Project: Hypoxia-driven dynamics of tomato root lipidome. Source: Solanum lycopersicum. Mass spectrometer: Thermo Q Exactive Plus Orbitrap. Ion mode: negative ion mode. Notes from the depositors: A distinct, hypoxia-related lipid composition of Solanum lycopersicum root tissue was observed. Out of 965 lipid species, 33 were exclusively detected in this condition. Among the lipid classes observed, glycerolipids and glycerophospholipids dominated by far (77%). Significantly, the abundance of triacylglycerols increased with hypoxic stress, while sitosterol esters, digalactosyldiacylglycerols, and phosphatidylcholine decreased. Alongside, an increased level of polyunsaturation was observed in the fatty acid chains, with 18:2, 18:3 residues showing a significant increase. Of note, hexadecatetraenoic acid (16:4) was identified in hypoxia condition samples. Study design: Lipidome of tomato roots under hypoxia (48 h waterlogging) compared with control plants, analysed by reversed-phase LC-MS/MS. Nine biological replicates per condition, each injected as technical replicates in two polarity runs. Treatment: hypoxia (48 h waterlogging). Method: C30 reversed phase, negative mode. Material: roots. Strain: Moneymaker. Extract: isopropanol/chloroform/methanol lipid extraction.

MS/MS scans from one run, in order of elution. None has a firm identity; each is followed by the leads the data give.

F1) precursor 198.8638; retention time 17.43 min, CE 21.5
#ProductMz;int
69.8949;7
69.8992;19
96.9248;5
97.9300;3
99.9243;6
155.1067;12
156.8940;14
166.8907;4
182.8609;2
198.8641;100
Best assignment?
Reads as inorganic or metal-containing ion. A better scan would help confirm this. The spectrum may be mixed.

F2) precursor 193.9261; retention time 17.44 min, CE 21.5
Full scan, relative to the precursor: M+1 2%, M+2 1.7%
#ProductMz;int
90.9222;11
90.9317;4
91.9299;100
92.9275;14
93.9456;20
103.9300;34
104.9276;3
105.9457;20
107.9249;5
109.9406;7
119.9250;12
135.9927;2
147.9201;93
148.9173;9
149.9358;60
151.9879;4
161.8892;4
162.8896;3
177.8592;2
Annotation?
Reads as inorganic or metal-containing ion.

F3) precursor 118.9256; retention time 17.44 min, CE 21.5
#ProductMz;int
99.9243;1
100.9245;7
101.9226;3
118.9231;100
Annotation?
Reads as inorganic or metal-containing ion. The spectrum may be mixed.

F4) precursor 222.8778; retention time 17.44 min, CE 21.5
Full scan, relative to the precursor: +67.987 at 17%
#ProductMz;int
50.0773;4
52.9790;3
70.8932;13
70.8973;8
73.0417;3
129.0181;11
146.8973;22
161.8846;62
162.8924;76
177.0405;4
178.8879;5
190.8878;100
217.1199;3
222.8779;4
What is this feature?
Reads as inorganic or metal-containing ion.

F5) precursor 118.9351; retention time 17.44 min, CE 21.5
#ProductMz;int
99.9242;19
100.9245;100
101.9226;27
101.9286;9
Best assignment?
Reads as inorganic or metal-containing ion. A better scan would help confirm this. The spectrum may be mixed.

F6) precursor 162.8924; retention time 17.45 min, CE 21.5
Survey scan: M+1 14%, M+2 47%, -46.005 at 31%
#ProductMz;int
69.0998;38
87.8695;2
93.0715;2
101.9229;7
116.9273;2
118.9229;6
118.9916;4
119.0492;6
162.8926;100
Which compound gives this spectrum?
Reads as inorganic or metal-containing ion. A better scan would help confirm this.

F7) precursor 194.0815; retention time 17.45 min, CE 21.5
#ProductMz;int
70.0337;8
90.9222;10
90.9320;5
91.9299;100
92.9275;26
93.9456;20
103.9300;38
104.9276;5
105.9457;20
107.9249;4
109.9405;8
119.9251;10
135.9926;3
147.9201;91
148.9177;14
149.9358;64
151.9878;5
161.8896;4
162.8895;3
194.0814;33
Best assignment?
Reads as inorganic or metal-containing ion. The spectrum may be mixed.

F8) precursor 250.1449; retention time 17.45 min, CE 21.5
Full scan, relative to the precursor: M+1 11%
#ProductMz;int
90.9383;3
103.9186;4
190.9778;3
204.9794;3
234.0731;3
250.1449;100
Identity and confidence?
Reads as inorganic or metal-containing ion. A better scan would help confirm this.
